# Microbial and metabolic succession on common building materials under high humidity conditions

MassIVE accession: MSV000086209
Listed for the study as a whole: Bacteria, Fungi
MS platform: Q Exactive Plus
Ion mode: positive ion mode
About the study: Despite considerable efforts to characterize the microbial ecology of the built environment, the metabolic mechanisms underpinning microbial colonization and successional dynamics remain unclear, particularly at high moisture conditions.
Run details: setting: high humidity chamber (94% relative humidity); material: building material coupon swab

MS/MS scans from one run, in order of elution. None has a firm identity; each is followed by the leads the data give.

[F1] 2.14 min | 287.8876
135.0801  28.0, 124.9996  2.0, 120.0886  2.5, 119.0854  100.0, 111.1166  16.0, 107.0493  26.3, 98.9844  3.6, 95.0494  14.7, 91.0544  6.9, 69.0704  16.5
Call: Low-mass fragments fit 69.0704 C5H9+.

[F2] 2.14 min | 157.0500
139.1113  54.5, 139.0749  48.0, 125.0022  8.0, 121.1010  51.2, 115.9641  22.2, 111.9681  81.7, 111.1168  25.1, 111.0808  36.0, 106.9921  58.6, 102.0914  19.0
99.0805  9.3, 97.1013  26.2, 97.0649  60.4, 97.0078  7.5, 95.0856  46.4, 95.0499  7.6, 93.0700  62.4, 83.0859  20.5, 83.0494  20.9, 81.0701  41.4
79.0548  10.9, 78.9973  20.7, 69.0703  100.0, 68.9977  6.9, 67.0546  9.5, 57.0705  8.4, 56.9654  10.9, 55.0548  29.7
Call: Losses from the precursor: C2H2O3 to 83.0494. Low-mass fragments fit 97.0649 C6H9O+, 83.0494 C5H7O+, 81.0701 C6H9+, 79.0548 C6H7+, 69.0703 C5H9+, 67.0546 C5H7+, 55.0548 C4H7+.

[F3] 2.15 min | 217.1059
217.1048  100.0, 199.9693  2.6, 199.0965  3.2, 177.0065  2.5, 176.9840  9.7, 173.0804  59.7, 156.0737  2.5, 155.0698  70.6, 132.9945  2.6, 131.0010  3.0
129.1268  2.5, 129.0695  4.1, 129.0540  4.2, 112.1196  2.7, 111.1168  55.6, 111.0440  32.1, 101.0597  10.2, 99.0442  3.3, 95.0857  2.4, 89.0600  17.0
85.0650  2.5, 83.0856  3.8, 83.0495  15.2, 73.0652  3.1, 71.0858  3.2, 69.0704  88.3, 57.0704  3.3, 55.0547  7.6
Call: Candidate ion formulas, none certain: C10H17O5+, score 0.87. If right, neutral C10H16O5, [M+H]+. If C10H17O5+: peaks explained: 173.0804 C8H13O4+, 155.0698 C8H11O3+, 129.0540 C6H9O3+, 111.1168 C8H15+, 111.0440 C6H7O2+, 101.0597 C5H9O2+, 89.0600 C4H9O2+, 83.0856 C6H11+, 83.0495 C5H7O+, 69.0704 C5H9+, 55.0547 C4H7+. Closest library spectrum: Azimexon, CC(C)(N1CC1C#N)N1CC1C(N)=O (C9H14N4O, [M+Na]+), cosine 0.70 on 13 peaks; too weak to name it.

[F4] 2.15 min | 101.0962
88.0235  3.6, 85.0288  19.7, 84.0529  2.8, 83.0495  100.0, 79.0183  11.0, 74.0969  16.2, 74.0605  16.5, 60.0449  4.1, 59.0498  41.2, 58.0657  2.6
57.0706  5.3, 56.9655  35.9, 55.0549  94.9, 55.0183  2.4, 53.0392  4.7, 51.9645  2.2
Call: Composition C6H13O+; not identified further. A better scan would help confirm this.

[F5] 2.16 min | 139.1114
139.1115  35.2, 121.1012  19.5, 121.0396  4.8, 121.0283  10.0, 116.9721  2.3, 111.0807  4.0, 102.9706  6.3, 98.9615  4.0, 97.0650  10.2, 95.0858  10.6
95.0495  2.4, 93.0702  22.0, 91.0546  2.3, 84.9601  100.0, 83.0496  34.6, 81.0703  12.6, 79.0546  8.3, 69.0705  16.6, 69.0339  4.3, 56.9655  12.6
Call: Composition C9H15O+; not identified further.
Ranked candidates for C9H14O [M+H]+: 14% Trans,cis-2,6-Nonadienal, CCC=CCCC=CC=O; 5% 7-methyloct-6-en-1-yn-3-ol, C#CC(O)CCC=C(C)C; 5% CC(C)C1C=CC(=O)CC1; 76% other
Peaks: 139.1115: precursor; 121.1012: C9H13+ (loss of H2O); 111.0807: C7H11O+ (loss of C2H4); 97.0650: C6H9O+ (loss of C3H6); 95.0858: C7H11+ (loss of C2H4O); 93.0702: C7H9+ (loss of C2H6O); 83.0496: C5H7O+ (loss of C4H8); 81.0703: C6H9+ (loss of C3H6O); 79.0546: C6H7+ (loss of C3H8O); 69.0705: C5H9+ (loss of C4H6O); 69.0339: C4H5O+ (loss of C5H10)

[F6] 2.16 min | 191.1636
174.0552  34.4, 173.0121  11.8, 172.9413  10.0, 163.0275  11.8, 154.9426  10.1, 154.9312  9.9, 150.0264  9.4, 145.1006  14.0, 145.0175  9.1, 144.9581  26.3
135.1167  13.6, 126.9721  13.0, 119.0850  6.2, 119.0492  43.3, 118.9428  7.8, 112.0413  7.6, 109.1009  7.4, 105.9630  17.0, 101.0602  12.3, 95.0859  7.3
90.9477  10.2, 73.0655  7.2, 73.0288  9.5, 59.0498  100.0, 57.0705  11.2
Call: C10H23O3+; most likely C10H22O3 as [M+H]+. No structure assigned. Much of the strong signal is not assigned to this ion.

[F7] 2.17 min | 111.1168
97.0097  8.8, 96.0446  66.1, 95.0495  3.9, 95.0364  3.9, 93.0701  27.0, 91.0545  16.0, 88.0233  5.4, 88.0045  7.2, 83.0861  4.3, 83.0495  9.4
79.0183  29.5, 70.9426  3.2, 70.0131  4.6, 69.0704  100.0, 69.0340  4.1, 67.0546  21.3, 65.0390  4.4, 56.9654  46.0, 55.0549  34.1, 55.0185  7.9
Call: Composition C8H15+; not identified further. A better scan would help confirm this.

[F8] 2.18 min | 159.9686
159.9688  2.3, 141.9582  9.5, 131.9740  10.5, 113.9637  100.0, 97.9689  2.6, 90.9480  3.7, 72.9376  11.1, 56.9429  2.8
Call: Reads as inorganic or metal-containing ion.

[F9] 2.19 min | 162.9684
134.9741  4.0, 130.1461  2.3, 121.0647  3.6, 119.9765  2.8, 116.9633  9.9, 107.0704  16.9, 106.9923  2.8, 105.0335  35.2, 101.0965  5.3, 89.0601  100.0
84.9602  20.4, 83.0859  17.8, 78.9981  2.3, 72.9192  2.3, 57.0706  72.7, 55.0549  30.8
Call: No confident match or formula.

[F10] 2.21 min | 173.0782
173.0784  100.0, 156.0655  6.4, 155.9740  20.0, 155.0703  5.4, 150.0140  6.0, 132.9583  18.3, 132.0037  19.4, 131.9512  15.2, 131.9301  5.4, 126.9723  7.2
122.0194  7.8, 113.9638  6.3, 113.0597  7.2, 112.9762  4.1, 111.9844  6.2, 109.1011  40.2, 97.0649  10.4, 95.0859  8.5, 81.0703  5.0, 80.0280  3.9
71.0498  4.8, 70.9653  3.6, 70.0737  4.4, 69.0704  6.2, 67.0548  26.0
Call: Tentative composition C6H14NaO4+. A better scan would help confirm this.

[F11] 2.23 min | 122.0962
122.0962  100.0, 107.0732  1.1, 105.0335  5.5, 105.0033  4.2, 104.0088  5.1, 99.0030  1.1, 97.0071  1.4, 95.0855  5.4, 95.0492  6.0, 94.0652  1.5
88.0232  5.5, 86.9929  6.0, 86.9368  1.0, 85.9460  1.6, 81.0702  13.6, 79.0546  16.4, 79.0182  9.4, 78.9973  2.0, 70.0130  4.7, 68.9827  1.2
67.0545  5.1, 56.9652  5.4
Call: Composition C8H12N+; not identified further. A better scan would help confirm this.

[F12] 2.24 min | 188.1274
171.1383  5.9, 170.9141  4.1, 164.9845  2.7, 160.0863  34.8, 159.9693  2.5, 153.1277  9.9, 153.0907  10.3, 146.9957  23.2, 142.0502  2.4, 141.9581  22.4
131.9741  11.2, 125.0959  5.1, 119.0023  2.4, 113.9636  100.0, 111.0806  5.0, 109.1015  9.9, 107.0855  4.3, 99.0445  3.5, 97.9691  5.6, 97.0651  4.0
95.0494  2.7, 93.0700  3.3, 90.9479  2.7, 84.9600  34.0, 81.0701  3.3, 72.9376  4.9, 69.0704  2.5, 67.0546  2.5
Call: C9H18NO3+; most likely C9H14O3 as [M+NH4]+. No structure assigned. Much of the strong signal is not assigned to this ion.

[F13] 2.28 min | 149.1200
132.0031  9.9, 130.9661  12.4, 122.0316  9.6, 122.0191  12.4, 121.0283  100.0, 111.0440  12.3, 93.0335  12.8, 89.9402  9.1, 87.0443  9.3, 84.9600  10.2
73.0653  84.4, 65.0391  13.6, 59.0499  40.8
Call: Not annotated.

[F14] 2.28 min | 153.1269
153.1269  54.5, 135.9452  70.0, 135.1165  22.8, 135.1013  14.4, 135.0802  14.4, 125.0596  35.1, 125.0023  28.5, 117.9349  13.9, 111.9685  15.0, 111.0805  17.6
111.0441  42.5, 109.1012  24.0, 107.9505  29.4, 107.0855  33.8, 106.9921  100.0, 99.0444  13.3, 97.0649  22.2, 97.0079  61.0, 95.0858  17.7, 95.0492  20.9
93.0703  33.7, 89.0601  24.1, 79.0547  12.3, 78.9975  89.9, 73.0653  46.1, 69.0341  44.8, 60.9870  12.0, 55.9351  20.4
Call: C10H17O+; most likely C10H16O as [M+H]+. No structure assigned. Much of the strong signal is not assigned to this ion.

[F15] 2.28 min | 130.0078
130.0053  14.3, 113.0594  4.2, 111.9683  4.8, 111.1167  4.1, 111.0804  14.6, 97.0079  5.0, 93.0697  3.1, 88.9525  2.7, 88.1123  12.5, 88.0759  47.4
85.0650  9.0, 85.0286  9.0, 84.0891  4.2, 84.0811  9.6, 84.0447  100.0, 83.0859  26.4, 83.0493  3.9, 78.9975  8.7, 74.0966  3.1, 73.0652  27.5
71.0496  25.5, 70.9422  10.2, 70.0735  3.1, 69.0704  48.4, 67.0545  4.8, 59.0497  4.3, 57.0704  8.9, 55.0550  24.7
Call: Low-mass fragments fit 85.0286 C4H5O2+.
